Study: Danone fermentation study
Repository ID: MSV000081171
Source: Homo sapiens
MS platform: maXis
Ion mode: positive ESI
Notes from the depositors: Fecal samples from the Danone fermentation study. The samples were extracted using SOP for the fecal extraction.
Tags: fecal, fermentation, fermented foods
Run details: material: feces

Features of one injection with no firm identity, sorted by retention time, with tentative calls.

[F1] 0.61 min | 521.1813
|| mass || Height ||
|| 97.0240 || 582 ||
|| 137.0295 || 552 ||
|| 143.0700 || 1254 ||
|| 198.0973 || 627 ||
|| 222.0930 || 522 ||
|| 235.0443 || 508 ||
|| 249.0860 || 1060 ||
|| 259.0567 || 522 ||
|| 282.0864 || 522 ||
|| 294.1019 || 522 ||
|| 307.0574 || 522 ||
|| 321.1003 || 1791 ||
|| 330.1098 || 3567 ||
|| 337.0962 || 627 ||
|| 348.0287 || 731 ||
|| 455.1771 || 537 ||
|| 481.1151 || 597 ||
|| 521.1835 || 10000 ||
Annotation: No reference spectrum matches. No confident formula. By mass alone: 143.0700 C7H11O3+.

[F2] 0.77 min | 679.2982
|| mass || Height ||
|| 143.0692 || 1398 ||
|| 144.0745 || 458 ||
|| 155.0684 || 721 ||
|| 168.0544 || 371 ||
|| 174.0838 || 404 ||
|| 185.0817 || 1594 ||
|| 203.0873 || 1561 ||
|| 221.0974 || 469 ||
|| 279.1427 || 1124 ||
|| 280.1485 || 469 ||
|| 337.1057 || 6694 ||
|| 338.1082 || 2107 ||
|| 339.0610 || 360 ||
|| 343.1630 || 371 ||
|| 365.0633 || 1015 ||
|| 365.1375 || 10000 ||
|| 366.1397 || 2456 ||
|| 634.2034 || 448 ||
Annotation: Best ion formula, uncertain: C35H43N4O10+. This spectrum alone may not be enough to confirm it. Estimated probability 0.52.
Peak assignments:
337.1057 = C20H17O5+
279.1427 = C12H23O7+
185.0817 = C10H9N4+
143.0692 = C7H11O3+
Candidates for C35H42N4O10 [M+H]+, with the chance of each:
0.25 Hv-NCC-1, COC(=O)C1C(=O)c2c([nH]c(Cc3[nH]c(C=O)c(C)c3CCO)c2C)C1c1[nH]c(CC2NC(=O)C(C(O)CO)=C2C)c(C)c1CCC(=O)O
0.75 something else

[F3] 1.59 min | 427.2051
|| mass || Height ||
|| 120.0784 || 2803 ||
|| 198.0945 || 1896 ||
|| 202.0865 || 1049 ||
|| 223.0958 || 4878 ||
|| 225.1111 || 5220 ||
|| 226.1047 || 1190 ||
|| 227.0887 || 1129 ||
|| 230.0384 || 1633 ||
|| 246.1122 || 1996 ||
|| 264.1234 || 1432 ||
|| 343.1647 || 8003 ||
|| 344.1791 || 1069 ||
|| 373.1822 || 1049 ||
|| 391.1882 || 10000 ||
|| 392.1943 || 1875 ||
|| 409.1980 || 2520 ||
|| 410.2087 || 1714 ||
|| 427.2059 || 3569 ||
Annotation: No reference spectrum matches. No confident formula.

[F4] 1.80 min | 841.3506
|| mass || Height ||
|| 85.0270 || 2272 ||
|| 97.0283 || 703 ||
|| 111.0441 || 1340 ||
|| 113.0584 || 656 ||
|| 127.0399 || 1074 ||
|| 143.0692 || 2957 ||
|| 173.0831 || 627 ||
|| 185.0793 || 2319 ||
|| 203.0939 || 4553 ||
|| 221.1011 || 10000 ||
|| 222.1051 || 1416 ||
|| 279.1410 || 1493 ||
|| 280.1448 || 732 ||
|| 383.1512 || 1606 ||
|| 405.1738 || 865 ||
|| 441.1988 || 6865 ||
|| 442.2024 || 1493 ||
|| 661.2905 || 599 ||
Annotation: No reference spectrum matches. No confident formula. By mass alone: 111.0441 C6H7O2+, 97.0283 C5H5O2+.

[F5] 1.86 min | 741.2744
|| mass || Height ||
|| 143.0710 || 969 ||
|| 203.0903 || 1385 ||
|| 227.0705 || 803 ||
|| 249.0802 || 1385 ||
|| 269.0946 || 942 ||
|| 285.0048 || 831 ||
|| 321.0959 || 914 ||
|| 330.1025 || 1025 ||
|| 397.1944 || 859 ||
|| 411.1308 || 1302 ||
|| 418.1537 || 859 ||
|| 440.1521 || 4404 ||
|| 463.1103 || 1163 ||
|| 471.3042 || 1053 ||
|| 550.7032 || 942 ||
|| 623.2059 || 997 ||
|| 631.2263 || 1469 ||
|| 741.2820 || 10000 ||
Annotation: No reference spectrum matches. No confident formula.

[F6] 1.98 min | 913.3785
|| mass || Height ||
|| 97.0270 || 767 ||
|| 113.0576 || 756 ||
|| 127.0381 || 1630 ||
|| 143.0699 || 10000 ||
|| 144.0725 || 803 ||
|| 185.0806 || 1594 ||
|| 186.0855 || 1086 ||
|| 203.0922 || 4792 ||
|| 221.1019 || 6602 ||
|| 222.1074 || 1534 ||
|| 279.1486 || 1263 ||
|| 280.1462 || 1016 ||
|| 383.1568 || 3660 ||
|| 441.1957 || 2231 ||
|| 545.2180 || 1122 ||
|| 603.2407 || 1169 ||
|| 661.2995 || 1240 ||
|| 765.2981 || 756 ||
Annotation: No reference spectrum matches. No confident formula. By mass alone: 143.0699 C7H11O3+, 127.0381 C6H7O3+.

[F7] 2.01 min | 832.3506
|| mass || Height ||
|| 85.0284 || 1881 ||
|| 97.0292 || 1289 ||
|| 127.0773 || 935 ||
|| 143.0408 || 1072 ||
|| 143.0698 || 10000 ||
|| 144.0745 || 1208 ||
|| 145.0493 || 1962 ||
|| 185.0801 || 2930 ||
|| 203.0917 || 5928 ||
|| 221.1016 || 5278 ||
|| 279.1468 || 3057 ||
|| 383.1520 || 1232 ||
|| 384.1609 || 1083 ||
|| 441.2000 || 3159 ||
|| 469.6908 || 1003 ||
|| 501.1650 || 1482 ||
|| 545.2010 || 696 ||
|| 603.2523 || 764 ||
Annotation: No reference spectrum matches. No confident formula. By mass alone: 145.0493 C6H9O4+, 143.0698 C7H11O3+, 85.0284 C4H5O2+.

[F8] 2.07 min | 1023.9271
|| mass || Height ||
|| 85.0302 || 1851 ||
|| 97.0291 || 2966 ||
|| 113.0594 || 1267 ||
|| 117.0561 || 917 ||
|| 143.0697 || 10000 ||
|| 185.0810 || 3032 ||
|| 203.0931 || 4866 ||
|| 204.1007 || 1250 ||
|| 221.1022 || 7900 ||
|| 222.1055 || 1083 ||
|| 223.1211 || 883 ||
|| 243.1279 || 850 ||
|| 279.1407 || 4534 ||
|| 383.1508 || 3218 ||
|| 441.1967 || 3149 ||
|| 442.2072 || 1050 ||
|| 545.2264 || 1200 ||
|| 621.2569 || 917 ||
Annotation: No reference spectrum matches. No confident formula. By mass alone: 143.0697 C7H11O3+, 113.0594 C6H9O2+.
